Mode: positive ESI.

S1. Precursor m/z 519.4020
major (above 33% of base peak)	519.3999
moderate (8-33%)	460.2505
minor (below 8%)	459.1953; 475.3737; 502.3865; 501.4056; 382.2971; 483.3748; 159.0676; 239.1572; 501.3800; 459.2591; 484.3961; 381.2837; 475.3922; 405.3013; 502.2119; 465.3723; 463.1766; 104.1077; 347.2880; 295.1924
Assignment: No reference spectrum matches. No confident formula. Neutral losses: 3 H2O to 465.3723. By mass alone: 104.1077 C5H14NO+. Retention 2.3 min.

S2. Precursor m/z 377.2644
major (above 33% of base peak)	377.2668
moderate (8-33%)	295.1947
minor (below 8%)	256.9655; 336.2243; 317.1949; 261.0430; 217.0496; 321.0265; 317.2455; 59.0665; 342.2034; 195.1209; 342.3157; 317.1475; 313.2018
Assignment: Best ion formula, uncertain: C21H38NaO4+. Another ion of the same compound would help confirm this. Retention 2.3 min.

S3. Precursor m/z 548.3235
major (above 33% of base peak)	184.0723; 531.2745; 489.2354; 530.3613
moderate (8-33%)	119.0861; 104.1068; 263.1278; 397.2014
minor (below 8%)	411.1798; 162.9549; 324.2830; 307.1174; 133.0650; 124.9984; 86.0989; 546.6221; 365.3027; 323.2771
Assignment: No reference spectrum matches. No confident formula. By mass alone: 119.0861 C9H11+, 104.1068 C5H14NO+. Commonly read as 104.1068 (choline), though other structures fit. Retention 1.9 min.

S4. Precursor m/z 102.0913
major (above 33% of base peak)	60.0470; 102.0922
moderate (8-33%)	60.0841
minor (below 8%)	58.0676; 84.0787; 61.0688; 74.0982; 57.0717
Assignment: Best ion formula, uncertain: C5H12NO+. Retention 2.4 min.

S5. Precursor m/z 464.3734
major (above 33% of base peak)	223.1691 [C14H23O2+]; 447.3466 [C28H47O4+ loss of NH3]; 464.3733 [C28H50NO4+ precursor]; 429.3384 [C28H45O3+ loss of H2O + NH3]; 411.3289
moderate (8-33%)	205.1608; 163.1480 [C12H19+]; 187.1476 [C14H19+]; 333.2883; 393.3210; 383.3323 [C27H43O+ loss of CH7NO3]; 135.0805 [C9H11O+]
minor (below 8%)	401.3378; 149.0964 [C10H13O+]; 447.1366; 167.1064 [C10H15O2+]; 341.2444; 313.2138; 263.1975; 123.1193; 345.2854; 109.1051
Assignment: Ion C28H50NO4+, likely [M+NH4]+ of C28H46O4; structure open. (p = 0.76). Retention 1.8 min.

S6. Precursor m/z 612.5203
major (above 33% of base peak)	577.4826 [C36H65O5+ loss of H2O + NH3]; 595.4910 [C36H67O6+ loss of NH3]; 559.4728 [C36H63O4+ loss of 2 H2O + NH3]
moderate (8-33%)	612.5205 [C36H70NO6+ precursor]; 525.3753; 435.3440; 391.3567 [C26H47O2+]; 405.3730 [C27H49O2+]; 279.2313 [C18H31O2+]
minor (below 8%)	541.4614 [C36H61O3+ loss of H9NO3]; 375.3567; 524.3632; 185.1167; 297.2408; 403.3555; 315.2537; 421.3672; 449.2597; 263.2387; 523.4440; 447.3850; 393.3743
Assignment: Ion C36H70NO6+, likely [M+NH4]+ of C36H66O6; structure open. (p = 0.86). Retention 2.4 min.

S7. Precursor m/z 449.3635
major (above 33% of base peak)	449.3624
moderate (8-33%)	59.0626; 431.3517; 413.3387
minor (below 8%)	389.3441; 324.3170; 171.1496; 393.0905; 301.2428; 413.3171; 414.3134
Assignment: Best ion formula, uncertain: C28H49O4+. Another ion of the same compound would help confirm this. Retention 2.3 min.

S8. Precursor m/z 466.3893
major (above 33% of base peak)	431.3527 [C28H47O3+ loss of H2O + NH3]; 449.3622 [C28H49O4+ loss of NH3]; 413.3387; 466.3922 [C28H52NO4+ precursor]; 403.3553 [C27H47O2+ loss of CH5NO2]
moderate (8-33%)	332.1472; 371.3306 [C26H43O+ loss of C2H9NO3]; 239.1438 [C17H19O+]; 207.1735 [C14H23O+]; 389.3286; 385.3386; 221.1307; 189.1673; 449.2551
minor (below 8%)	395.3289 [C28H43O+ loss of H9NO3]; 236.1601; 235.1470 [C18H19+]; 331.1551; 377.3309; 423.2918; 119.0887; 223.1707
Assignment: Best ion formula, uncertain: C28H52NO4+. (p = 0.76). Retention 2.4 min.
Candidates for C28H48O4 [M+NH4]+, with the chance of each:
- CC(C)CCCC(C)C1CCC2C(CC(=O)O)C(C3(C)CCC(O)CC3=O)CCC2(C)C1, p=20%
- CC=CCC1C(CC)C=CC(CCCCCCCC(=O)O)C1CCCCCCCC(=O)O, p=3%
- other, p=77%

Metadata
Study design: Untargeted lipidomics compares hepatic lipid profiles of wild type and knockout mice fed a high fat diet for 10 weeks. Each sample pooled liver tissue from three mice of the same group.
Method: QTOF positive mode
Run type: pooled QC
Dataset: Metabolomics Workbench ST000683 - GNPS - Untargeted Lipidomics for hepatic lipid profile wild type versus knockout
Keywords: Metabolomics Workbench, ST000683, MS analysis
